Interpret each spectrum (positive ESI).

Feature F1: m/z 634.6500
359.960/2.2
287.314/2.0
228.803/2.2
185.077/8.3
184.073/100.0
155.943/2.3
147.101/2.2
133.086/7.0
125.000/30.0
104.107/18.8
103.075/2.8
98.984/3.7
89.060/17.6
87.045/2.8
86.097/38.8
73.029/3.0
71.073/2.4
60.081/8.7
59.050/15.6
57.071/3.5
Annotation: Fragments with one fitting formula: 104.107 C5H14NO+, 89.060 C4H9O2+, 86.097 C5H12N+, 60.081 C3H10N+, 59.050 C3H7O+. Retention time: 6.8 min.

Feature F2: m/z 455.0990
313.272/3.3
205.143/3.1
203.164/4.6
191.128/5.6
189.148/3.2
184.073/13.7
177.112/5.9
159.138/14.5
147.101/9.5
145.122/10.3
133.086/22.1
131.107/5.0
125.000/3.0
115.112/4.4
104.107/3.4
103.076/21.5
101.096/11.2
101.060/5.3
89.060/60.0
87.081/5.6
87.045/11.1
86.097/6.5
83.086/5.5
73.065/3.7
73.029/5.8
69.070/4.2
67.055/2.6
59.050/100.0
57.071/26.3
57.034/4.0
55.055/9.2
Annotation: Tentative formulas, best first: C23H19O10+ 0.31. Fragments with one fitting formula: 89.060 C4H9O2+, 87.045 C4H7O2+, 86.097 C5H12N+, 83.086 C6H11+, 73.029 C3H5O2+, 59.050 C3H7O+, 57.071 C4H9+, 55.055 C4H7+. Retention time: 6.8 min.

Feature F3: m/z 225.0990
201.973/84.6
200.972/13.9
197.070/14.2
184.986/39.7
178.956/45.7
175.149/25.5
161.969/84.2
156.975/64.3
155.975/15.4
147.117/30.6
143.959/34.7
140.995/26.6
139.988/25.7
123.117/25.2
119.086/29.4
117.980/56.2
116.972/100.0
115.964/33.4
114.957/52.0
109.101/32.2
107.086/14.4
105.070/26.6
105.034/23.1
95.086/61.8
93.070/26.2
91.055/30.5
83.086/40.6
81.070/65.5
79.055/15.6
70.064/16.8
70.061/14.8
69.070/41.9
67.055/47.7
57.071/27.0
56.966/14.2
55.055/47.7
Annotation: Reads as inorganic or metal-containing ion. This scan alone may not settle the call. Retention time: 6.8 min.

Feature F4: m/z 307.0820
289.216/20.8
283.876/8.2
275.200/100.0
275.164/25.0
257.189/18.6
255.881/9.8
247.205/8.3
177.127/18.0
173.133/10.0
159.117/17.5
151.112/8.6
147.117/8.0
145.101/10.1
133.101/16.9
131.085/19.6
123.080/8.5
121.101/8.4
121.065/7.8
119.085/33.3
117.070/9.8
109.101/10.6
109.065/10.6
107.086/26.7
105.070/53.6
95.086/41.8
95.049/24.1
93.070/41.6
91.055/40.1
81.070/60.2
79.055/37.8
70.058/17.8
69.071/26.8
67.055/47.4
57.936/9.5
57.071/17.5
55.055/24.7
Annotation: Fragments with one fitting formula: 133.101 C10H13+, 121.101 C9H13+, 107.086 C8H11+, 105.070 C8H9+, 95.086 C7H11+, 93.070 C7H9+, 91.055 C7H7+, 81.070 C6H9+, 79.055 C6H7+, 69.071 C5H9+, 67.055 C5H7+, 57.071 C4H9+, 55.055 C4H7+. Retention time: 6.8 min.

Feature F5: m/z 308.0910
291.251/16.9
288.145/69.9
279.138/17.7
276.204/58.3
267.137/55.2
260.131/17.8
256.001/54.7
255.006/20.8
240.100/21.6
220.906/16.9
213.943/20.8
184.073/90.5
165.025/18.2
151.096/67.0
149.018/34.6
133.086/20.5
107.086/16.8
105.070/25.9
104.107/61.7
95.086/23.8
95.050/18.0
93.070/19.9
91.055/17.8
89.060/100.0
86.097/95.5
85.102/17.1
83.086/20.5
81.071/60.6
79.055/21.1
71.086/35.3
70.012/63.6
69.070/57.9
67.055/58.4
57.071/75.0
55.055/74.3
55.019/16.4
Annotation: Tentative formulas, best first: C18H14NO4+ 0.38. Fragments with one fitting formula: 107.086 C8H11+, 105.070 C8H9+, 104.107 C5H14NO+, 95.086 C7H11+, 93.070 C7H9+, 91.055 C7H7+, 89.060 C4H9O2+, 86.097 C5H12N+, 85.102 C6H13+, 83.086 C6H11+, 81.071 C6H9+, 79.055 C6H7+, 71.086 C5H11+, 69.070 C5H9+, 67.055 C5H7+, 57.071 C4H9+, 55.055 C4H7+, 55.019 C3H3O+. Retention time: 6.8 min.

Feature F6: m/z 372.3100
356.212/5.5
337.238/43.8
323.221/17.1
319.226/26.3
305.211/56.4
287.201/46.9
283.263/100.0 [C18H35O2+]
277.217/8.5 [C18H29O2+]
269.190/7.0
184.073/27.9
175.112/9.0 [C12H15O+]
163.111/5.0 [C11H15O+]
161.095/6.5 [C11H13O+]
147.117/7.8 [C11H15+]
145.101/14.7 [C11H13+]
135.117/20.4 [C10H15+]
131.085/16.5 [C10H11+]
129.070/5.8 [C10H9+]
121.102/30.2 [C9H13+]
119.086/19.3 [C9H11+]
109.101/17.3 [C8H13+]
107.086/29.4 [C8H11+]
105.070/28.0 [C8H9+]
95.086/35.3 [C7H11+]
93.070/53.8 [C7H9+]
91.055/26.3 [C7H7+]
88.076/15.3
86.097/7.8
83.086/7.6 [C6H11+]
81.070/52.3 [C6H9+]
79.055/35.5 [C6H7+]
71.086/7.2 [C5H11+]
69.070/16.7 [C5H9+]
67.055/41.7 [C5H7+]
57.071/19.6 [C4H9+]
55.055/25.2 [C4H7+]
Annotation: Likely formula C21H38O4 ([M+NH4]+, ion C21H42NO4+). Retention time: 6.8 min.

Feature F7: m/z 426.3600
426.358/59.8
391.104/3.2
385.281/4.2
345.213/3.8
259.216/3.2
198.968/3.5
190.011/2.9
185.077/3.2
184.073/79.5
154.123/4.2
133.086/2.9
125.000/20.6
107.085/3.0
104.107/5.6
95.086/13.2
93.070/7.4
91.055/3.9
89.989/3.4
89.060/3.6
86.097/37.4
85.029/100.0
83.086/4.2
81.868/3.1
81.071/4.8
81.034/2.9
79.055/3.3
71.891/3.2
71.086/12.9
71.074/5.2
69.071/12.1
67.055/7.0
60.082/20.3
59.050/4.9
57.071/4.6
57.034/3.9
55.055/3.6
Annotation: Fragments with one fitting formula: 104.107 C5H14NO+, 95.086 C7H11+, 93.070 C7H9+, 86.097 C5H12N+, 85.029 C4H5O2+, 71.086 C5H11+, 69.071 C5H9+, 67.055 C5H7+, 60.082 C3H10N+. Retention time: 6.8 min.

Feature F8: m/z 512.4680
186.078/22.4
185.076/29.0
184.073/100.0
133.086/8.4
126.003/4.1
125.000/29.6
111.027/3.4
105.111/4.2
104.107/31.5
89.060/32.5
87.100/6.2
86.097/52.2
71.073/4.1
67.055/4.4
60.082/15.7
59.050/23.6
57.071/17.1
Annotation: Fragments with one fitting formula: 104.107 C5H14NO+, 89.060 C4H9O2+, 86.097 C5H12N+, 60.082 C3H10N+, 59.050 C3H7O+, 57.071 C4H9+. Retention time: 6.8 min.

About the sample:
Sample origin: Papio
Instrument: Q Exactive
Preparation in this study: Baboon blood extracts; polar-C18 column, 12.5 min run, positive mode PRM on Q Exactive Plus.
Material: blood
Method: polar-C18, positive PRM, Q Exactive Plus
Title: Massive UTEP BB Pos PRM 04192019
Repository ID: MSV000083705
